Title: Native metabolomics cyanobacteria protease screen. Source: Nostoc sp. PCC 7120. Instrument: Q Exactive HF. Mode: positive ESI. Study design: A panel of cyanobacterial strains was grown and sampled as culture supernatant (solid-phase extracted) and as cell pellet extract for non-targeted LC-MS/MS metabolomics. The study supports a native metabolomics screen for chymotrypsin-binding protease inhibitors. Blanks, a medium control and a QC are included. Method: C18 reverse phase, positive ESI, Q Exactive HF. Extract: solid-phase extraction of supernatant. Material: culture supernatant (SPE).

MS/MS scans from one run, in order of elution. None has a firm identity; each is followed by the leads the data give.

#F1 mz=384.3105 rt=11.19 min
57.0704 112 C4H9+
74.0970 999 C4H12N+
113.0980 58
225.7705 56
229.8857 61
232.9852 58
269.8572 56
Annotation?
Tentative composition C22H42NO4+.

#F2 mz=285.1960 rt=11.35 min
113.9639 58
131.9743 32
186.1149 99 C12H14N2+•
199.1232 30 C13H15N2+ (C5H10O lost)
200.1308 151 C13H16N2+•
201.1386 242 C13H17N2+ (C5H8O lost)
227.1541 173 C15H19N2+ (C3H6O lost)
229.1335 37 C14H17N2O+ (C4H8 lost)
268.9776 31
285.1960 999 C18H25N2O+ (precursor)
Identity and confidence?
Tentative composition C18H25N2O+.

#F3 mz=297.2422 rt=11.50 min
57.0705 500 C4H9+
67.0548 285 C5H7+
69.0704 311 C5H9+
81.0704 627 C6H9+
91.0576 264
95.0861 924 C7H11+
107.0855 308 C8H11+
109.1014 379 C8H13+
266.9980 311
283.0300 999
Identity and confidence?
Ion formula C18H33O3+; adduct and structure open.

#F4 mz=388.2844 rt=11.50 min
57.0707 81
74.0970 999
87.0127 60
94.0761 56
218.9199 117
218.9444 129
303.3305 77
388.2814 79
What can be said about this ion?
Low-mass fragments fit 74.0970 C4H12N+. Candidate ion formulas, none certain: C24H38NO3+ (36% of fragment height).

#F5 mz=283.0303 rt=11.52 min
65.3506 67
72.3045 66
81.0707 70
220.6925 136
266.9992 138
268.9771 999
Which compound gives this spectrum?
Reads as inorganic or metal-containing ion. This scan alone may not settle the call.

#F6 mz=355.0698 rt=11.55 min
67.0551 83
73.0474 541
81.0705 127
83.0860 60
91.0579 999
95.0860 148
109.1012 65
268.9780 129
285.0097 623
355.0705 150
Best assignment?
Reads as siloxane background ion.

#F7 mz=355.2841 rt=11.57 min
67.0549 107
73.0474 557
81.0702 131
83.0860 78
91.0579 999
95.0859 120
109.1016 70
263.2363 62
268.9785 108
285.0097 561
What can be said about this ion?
Reads as siloxane background ion.

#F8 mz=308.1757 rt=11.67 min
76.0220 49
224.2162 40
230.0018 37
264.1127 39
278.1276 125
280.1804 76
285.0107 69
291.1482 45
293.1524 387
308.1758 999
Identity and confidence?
C19H22N3O+; most likely C19H21N3O as [M+H]+. No structure assigned.

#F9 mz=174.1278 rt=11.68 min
106.0654 30 C7H8N+ (C5H8 lost)
118.0654 96 C8H8N+ (C4H8 lost)
132.0809 231 C9H10N+ (C3H6 lost)
144.0807 30 C10H10N+ (C2H6 lost)
145.0885 47 C10H11N+•
146.0965 157 C10H12N+ (C2H4 lost)
158.0965 31 C11H12N+ (CH4 lost)
159.1041 50 C11H13N+•
169.0351 31
174.1277 999 C12H16N+ (precursor)
What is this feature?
[M+H]+ of C12H15N, probably 2,2,4-Trimethyl-1,2-dihydroquinoline, CC1=CC(C)(C)Nc2ccccc21. Class: Quinolines and derivatives.
Ranked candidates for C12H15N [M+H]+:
- 2,2,4-Trimethyl-1,2-dihydroquinoline, CC1=CC(C)(C)Nc2ccccc21 84%
- something else 16%

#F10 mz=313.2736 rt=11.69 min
57.0342 394 C3H5O+
57.0706 999 C4H9+
69.0706 333 C5H9+
71.0861 778 C5H11+
81.0704 340 C6H9+
83.0858 232 C6H11+
85.1017 553 C6H13+
95.0858 520 C7H11+
109.1014 223 C8H13+
313.2739 613 C19H37O3+ (precursor)
What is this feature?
Probably MG 16:0, C19H38O4, as [M+H-H2O]+.

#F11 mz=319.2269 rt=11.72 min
69.0703 139 C5H9+
95.0858 107 C7H11+
109.1013 137 C8H13+
147.1165 100 C11H15+
165.1267 239
191.1426 158 C13H19O+
217.1579 146
255.2102 419
273.2212 189 C19H29O+ (CH2O2 lost)
319.2266 999 C20H31O3+ (precursor)
Identity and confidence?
C20H31O3+; most likely C20H30O3 as [M+H]+. No structure assigned. Class: Prenol lipids.

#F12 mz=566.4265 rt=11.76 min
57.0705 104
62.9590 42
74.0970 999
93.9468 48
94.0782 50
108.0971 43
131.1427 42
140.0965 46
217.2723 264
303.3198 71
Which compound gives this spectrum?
Low-mass fragments fit 74.0970 C4H12N+. Candidate ion formulas, none certain: C29H60NO9+ (34% of fragment height).

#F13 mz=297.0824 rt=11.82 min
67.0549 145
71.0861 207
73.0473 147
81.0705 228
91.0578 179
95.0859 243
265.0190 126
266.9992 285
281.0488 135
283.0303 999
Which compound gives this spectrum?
Low-mass fragments fit 95.0859 C7H11+, 81.0705 C6H9+, 71.0861 C5H11+.

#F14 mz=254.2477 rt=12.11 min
57.0706 523 C4H9+
69.0705 883 C5H9+
71.0861 304 C5H11+
81.0704 327 C6H9+
83.0861 999 C6H11+
95.0859 334 C7H11+
97.1016 712 C7H13+
135.1169 335 C10H15+
219.2107 439 C16H27+ (H2O + NH3 lost)
254.2477 608 C16H32NO+ (precursor)
What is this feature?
C16H32NO+; most likely C16H31NO as [M+H]+. No structure assigned. Class: Fatty Acyls.

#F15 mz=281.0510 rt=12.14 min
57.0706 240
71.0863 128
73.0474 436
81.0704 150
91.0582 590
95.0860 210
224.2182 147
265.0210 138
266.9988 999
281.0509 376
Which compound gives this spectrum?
Reads as siloxane background ion.
